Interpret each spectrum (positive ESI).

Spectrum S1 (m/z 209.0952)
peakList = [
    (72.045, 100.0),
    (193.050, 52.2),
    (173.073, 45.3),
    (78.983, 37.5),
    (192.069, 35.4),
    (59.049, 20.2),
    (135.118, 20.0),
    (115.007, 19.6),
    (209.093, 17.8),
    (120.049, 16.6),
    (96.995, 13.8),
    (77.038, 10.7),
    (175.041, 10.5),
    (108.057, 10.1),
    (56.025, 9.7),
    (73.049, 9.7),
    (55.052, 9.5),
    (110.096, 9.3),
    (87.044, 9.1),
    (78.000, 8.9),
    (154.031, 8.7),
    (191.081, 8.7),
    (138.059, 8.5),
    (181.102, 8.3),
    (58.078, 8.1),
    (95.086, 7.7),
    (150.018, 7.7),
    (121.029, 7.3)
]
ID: The ion is C7H17N2O3S+. A better scan would help confirm this. Elutes at 2.6 min.

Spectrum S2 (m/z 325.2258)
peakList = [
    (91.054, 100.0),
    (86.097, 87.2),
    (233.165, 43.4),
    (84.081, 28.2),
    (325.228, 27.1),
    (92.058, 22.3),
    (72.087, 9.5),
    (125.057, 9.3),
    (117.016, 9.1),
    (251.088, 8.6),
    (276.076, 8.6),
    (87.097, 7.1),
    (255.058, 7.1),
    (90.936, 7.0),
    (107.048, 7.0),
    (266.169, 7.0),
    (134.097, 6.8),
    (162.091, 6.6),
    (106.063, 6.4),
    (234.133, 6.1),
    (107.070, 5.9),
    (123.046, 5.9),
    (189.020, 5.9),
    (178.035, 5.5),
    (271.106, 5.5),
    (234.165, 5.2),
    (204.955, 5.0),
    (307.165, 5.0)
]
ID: Likely Denatonium, CC[N+](CC)(CC(=O)Nc1c(C)cccc1C)Cc1ccccc1 (C21H29N2O, [M]+). Elutes at 2.6 min.
Assigned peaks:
  325.228 C21H29N2O+ precursor
  233.165 C14H21N2O+ (C7H8 lost)
  162.091 C10H12NO+ (*CC(=O)Nc1c(C)cccc1C)
  134.097 C9H12N+ (C12H17NO lost)
  107.048 C7H7O+
  91.054 C7H7+ benzyl/tropylium
  86.097 C5H12N+
  84.081 C5H10N+
Candidates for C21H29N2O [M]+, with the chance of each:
  Denatonium, CC[N+](CC)(CC(=O)Nc1c(C)cccc1C)Cc1ccccc1 (85%)
  something else (15%)

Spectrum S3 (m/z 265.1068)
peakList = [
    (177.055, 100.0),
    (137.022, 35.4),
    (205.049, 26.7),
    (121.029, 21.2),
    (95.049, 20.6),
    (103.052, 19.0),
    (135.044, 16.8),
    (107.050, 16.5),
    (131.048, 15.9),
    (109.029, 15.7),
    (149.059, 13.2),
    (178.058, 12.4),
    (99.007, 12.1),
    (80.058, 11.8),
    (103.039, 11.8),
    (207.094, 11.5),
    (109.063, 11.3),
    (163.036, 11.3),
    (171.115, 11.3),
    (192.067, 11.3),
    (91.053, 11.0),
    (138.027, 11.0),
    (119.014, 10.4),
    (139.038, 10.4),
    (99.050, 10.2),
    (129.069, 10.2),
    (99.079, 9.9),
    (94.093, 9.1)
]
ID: Ion formula probably C14H17O5+. Elutes at 2.6 min.
Assigned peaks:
  205.049 C11H9O4+ (C3H8O lost)
  177.055 C10H9O3+ (C4H8O2 lost)
  149.059 C9H9O2+ (C5H8O3 lost)
  139.038 C7H7O3+ (C7H10O2 lost)
  137.022 C7H5O3+ (C7H12O2 lost)
  135.044 C8H7O2+ (C6H10O3 lost)
  131.048 C9H7O+ (C5H10O4 lost)
  129.069 C10H9+ (C4H8O5 lost)
  121.029 C7H5O2+ (C7H12O3 lost)
  109.029 C6H5O2+ (C8H12O3 lost)
  107.050 C7H7O+ (C7H10O4 lost)
  103.039 C4H7O3+ (C10H10O2 lost)
  99.007 C4H3O3+ (C10H14O2 lost)
  95.049 C6H7O+ (C8H10O4 lost)

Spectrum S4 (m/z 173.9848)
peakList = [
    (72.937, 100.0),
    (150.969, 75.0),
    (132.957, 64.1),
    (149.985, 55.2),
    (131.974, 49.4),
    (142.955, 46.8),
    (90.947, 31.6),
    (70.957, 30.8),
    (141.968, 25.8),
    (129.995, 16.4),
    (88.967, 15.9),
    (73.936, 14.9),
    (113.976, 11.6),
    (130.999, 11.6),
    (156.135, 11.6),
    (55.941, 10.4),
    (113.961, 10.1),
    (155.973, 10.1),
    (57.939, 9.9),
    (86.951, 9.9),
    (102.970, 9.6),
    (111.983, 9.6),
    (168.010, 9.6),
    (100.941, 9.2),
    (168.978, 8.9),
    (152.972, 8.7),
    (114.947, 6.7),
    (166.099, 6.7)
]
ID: Reads as inorganic or metal-containing ion. Elutes at 1.7 min.

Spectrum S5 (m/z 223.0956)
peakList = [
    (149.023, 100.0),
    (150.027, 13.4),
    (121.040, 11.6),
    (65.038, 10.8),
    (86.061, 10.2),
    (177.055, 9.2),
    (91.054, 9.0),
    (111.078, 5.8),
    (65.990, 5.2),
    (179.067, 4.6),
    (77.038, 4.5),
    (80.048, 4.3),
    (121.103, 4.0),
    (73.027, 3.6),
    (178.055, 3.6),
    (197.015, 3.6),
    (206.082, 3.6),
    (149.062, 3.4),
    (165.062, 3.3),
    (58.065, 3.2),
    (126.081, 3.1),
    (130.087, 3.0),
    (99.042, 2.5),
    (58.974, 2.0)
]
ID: Likely Diethyl phthalate, CCOC(=O)c1ccccc1C(=O)OCC (C12H14O4, [M+H]+). A better scan would help confirm this. Elutes at 3.7 min.
Assigned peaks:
  177.055 C10H9O3+ (C2H6O lost)
  149.023 C8H5O3+ (C4H10O lost)
  91.054 C7H7+ (C5H8O4 lost)
  77.038 C6H5+ phenyl
  65.038 C5H5+ (C7H10O4 lost)
Candidates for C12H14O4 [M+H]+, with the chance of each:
  Diethyl phthalate, CCOC(=O)c1ccccc1C(=O)OCC (74%)
  3,3-diethoxy-2-benzofuran-1-one, CCOC1(OCC)OC(=O)c2ccccc21 (6%)
  something else (20%)

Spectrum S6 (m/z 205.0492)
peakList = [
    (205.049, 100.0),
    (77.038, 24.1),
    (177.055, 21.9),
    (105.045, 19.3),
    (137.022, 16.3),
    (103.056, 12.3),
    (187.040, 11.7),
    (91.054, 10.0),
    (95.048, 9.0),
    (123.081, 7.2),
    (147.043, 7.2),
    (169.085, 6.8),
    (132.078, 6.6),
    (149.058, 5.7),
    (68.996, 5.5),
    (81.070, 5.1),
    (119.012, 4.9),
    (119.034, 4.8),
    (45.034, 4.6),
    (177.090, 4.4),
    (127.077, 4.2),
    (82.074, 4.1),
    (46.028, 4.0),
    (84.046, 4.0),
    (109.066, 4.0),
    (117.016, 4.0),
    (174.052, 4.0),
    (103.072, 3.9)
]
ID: Likely formula C11H8O4 ([M+H]+, ion C11H9O4+). Elutes at 2.6 min.

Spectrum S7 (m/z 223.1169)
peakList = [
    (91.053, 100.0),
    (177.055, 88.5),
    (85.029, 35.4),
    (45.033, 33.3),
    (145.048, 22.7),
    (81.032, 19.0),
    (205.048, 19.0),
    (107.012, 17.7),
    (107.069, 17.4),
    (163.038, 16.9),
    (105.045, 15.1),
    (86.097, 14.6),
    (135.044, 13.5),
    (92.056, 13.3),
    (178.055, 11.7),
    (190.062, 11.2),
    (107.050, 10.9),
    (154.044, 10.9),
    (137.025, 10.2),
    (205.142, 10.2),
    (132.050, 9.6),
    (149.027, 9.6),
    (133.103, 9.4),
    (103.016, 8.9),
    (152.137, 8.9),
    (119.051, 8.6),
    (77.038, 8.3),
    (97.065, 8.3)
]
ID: Fragments with one fitting formula: 107.050 C7H7O+, 97.065 C6H9O+, 86.097 C5H12N+, 45.033 C2H5O+. Elutes at 2.5 min.

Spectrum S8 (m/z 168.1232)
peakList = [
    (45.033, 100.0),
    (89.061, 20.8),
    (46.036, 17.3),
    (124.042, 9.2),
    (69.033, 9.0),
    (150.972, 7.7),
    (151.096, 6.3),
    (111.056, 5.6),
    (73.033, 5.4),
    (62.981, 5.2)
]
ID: Ion formula probably C6H18NO4+. This ion alone may not settle the call. Elutes at 2.0 min.
Assigned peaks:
  151.096 C6H15O4+ (NH3 lost)
  69.033 C4H5O+ (C2H13NO3 lost)
  45.033 C2H5O+ (C4H13NO3 lost)

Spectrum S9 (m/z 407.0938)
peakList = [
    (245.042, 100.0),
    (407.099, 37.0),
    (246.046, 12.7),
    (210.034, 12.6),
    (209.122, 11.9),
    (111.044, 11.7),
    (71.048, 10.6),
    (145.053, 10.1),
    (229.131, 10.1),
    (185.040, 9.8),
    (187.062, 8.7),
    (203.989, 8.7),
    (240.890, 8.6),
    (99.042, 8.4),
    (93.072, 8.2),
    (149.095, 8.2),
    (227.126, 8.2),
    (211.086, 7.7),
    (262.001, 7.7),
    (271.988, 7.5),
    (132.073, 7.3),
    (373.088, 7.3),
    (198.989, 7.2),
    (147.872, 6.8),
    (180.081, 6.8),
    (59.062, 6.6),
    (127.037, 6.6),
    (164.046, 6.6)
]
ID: Ion formula probably C17H20NaO10+. A better scan would help confirm this. Elutes at 2.5 min.
Assigned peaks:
  407.099 C17H20NaO10+ precursor
  245.042 C11H10NaO5+ (C6H10O5 lost)
  149.095 C10H13O+
  127.037 C4H8NaO3+
  111.044 C6H7O2+
  99.042 C3H8NaO2+
  71.048 C4H7O+

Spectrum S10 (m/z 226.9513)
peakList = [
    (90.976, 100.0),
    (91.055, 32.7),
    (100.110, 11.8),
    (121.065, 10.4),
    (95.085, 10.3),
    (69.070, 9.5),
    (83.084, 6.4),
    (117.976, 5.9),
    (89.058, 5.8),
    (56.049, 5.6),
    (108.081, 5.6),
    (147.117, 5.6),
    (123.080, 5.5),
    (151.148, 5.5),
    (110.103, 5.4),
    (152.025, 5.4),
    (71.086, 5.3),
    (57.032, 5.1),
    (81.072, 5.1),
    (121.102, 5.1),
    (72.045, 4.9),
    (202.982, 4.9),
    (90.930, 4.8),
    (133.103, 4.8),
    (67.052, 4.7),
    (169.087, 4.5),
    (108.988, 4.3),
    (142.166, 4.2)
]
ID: Unknown. Elutes at 1.3 min.

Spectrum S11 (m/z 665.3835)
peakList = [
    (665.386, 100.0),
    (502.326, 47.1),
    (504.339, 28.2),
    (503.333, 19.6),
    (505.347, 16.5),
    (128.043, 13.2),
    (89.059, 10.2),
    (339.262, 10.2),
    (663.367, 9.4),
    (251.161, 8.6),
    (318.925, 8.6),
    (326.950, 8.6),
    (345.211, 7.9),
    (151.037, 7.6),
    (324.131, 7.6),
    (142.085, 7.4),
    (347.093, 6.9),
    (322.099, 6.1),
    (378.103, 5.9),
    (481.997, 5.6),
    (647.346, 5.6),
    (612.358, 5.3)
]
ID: Losses from the precursor: C6H10O5 to 503.333. Fragments with one fitting formula: 89.059 C4H9O2+. Commonly read as 89.059 (polyethylene glycol unit), though other structures fit. Elutes at 2.9 min.

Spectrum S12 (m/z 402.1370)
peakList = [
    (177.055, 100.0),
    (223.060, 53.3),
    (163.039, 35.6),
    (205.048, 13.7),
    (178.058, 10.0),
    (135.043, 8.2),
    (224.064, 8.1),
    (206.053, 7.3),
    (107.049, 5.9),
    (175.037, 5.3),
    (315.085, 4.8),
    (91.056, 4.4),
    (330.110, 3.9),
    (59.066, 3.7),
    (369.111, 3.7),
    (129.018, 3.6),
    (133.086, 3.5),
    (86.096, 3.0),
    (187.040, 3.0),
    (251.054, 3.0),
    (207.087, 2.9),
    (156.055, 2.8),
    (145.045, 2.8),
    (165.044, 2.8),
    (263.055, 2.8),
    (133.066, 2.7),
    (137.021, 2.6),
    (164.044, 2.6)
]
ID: Likely formula C17H20O10 ([M+NH4]+, ion C17H24NO10+). Elutes at 2.5 min.
Assigned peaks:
  223.060 C11H11O5+ (C6H13NO5 lost)
  205.048 C11H9O4+ (C6H15NO6 lost)
  177.055 C10H9O3+
  163.039 C9H7O3+
  107.049 C7H7O+

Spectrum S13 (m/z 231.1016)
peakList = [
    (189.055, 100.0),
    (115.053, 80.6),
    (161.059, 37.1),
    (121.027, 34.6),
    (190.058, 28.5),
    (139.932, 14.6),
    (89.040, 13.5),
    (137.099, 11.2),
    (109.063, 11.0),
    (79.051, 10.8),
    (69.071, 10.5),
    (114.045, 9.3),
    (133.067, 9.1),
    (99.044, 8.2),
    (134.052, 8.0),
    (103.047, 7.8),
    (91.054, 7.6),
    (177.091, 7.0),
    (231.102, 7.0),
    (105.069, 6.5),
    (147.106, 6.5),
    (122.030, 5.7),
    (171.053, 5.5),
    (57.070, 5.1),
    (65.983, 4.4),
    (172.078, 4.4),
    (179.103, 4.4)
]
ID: Likely formula C14H14O3 ([M+H]+, ion C14H15O3+). Elutes at 2.8 min.
Assigned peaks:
  231.102 C14H15O3+ precursor
  189.055 C11H9O3+ (C3H6 lost)
  177.091 C11H13O2+ (C3H2O lost)
  161.059 C10H9O2+ (C4H6O lost)
  121.027 C7H5O2+ (C7H10O lost)
  115.053 C9H7+ (C5H8O3 lost)
  105.069 C8H9+ (C6H6O3 lost)
  99.044 C5H7O2+ (C9H8O lost)
  91.054 C7H7+ (C7H8O3 lost)
  57.070 C4H9+ (C10H6O3 lost)
Candidates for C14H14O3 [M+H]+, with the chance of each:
  2-methyl-5-propan-2-yloxynaphthalene-1,4-dione, CC1=CC(=O)c2c(OC(C)C)cccc2C1=O (35%)
  something else (65%)

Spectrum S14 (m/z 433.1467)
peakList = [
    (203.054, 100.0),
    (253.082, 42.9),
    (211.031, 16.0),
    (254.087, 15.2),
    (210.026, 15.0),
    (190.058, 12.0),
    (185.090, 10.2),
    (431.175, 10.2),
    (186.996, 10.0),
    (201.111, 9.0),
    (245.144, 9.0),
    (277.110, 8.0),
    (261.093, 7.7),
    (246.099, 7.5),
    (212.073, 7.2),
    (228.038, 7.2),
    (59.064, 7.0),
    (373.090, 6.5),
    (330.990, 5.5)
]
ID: Likely formula C20H26O9 ([M+Na]+, ion C20H26NaO9+). A better scan would help confirm this. Elutes at 2.8 min.
Assigned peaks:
  373.090 C17H18NaO8+ (C3H8O lost)
  261.093 C9H18NaO7+ (C11H8O2 lost)
  253.082 C14H14NaO3+ (C6H12O6 lost)
  203.054 C8H11O6+
  201.111 C10H17O4+

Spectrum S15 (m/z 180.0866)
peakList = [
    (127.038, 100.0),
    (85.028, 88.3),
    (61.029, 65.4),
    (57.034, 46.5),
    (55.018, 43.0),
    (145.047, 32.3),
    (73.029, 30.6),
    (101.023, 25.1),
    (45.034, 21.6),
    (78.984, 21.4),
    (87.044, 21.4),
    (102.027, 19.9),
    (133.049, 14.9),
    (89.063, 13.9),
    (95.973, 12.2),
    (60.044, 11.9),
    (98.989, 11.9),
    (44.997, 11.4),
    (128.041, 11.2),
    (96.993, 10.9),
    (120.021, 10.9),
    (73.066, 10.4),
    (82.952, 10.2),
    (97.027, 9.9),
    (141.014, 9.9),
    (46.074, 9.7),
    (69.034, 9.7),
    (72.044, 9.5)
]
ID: [M+NH4]+ of C6H10O5; a weak lead is 1,6-anhydro-b-glucose, OC1C2COC(O2)C(O)C1O or something close to it. Elutes at 1.7 min.
Assigned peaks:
  133.049 C5H9O4+ (CH5NO lost)
  127.038 C6H7O3+ (2 H2O + NH3 lost)
  101.023 C4H5O3+ (C2H9NO2 lost)
  97.027 C5H5O2+ (CH9NO3 lost)
  96.993 C4HO3+ (C2H13NO2 lost)
  87.044 C4H7O2+ (C2H7NO3 lost)
  85.028 C4H5O2+ (C2H9NO3 lost)
  73.029 C3H5O2+ (C3H9NO3 lost)
  69.034 C4H5O+ (C2H9NO4 lost)
  61.029 C2H5O2+ (C4H9NO3 lost)
  57.034 C3H5O+ (C3H9NO4 lost)
  55.018 C3H3O+ (C3H11NO4 lost)
  45.034 C2H5O+ (C4H9NO4 lost)
  44.997 CHO2+ (C5H13NO3 lost)
Candidates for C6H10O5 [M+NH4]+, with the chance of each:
  1,6-anhydro-b-glucose, OC1C2COC(O2)C(O)C1O (58%)
  3-(hydroxymethyl)-2,7-dioxabicyclo[4.1.0]heptane-4,5-diol, OCC1OC2OC2C(O)C1O (5%)
  something else (37%)

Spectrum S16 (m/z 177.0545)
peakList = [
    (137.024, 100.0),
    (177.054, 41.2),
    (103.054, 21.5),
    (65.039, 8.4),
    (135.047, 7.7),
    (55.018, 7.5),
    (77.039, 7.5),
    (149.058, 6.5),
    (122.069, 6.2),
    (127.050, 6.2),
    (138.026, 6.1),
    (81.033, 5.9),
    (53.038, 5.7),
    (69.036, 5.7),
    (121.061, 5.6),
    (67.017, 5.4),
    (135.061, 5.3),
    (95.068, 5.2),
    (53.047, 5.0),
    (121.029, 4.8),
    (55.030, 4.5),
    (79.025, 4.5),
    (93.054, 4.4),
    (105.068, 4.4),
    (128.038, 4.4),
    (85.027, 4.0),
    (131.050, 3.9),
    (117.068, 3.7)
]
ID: Likely formula C10H8O3 ([M+H]+, ion C10H9O3+). A better scan would help confirm this. Elutes at 3.1 min.
Assigned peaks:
  177.054 C10H9O3+ precursor
  149.058 C9H9O2+ (CO lost)
  137.024 C7H5O3+ (C3H4 lost)
  103.054 C8H7+ (C2H2O3 lost)
  81.033 C5H5O+ (C5H4O2 lost)
  77.039 C6H5+ (C4H4O3 lost)
  65.039 C5H5+ (C5H4O3 lost)
  55.018 C3H3O+ (C7H6O2 lost)
  53.038 C4H5+ (C6H4O3 lost)
Candidates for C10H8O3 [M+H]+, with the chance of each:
  5-hydroxy-2-methylchromone, Cc1cc(=O)c2c(O)cccc2o1 (14%)
  8-Hydroxy-2-methyl-4H-1-benzopyran-4-one, Cc1cc(=O)c2cccc(O)c2o1 (4%)
  7-Hydroxy-2-methyl-4H-chromen-4-one, Cc1cc(=O)c2ccc(O)cc2o1 (3%)
  something else (79%)

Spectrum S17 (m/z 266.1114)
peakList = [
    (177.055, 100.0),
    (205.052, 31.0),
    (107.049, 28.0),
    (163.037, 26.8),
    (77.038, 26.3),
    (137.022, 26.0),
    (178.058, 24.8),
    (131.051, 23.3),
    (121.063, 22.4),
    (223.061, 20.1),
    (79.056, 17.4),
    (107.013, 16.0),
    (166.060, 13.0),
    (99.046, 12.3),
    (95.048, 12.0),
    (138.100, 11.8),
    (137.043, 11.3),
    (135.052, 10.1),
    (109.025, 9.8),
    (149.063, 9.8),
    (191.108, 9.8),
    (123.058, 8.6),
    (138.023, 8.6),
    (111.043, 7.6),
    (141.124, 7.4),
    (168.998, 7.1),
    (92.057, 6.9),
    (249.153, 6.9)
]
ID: Fragments with one fitting formula: 77.038 C6H5+. Elutes at 3.4 min.

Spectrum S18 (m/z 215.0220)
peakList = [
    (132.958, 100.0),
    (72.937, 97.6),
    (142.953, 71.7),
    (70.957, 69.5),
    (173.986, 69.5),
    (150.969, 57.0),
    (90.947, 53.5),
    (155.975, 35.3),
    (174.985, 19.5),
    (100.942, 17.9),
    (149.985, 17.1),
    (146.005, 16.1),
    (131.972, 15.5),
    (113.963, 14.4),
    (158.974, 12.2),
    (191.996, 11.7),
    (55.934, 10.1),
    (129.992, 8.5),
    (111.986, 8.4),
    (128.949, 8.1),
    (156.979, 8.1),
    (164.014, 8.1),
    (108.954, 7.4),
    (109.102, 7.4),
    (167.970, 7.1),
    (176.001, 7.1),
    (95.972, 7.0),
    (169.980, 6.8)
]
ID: Reads as inorganic or metal-containing ion. Elutes at 1.8 min.

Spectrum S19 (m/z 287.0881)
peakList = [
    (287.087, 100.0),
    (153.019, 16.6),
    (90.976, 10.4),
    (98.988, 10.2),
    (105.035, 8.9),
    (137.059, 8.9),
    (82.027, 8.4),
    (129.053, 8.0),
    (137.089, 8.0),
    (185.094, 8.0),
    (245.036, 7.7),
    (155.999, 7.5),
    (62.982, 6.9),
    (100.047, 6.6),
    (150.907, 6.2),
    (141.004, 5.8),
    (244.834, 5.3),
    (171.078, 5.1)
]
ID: Ion formula probably C14H16NaO5+. A better scan would help confirm this. Elutes at 3.1 min.

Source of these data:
MS platform: Bruker Daltonics maXis series
Run type: pooled QC
Method: diluted 1:10 injection, positive mode
Project: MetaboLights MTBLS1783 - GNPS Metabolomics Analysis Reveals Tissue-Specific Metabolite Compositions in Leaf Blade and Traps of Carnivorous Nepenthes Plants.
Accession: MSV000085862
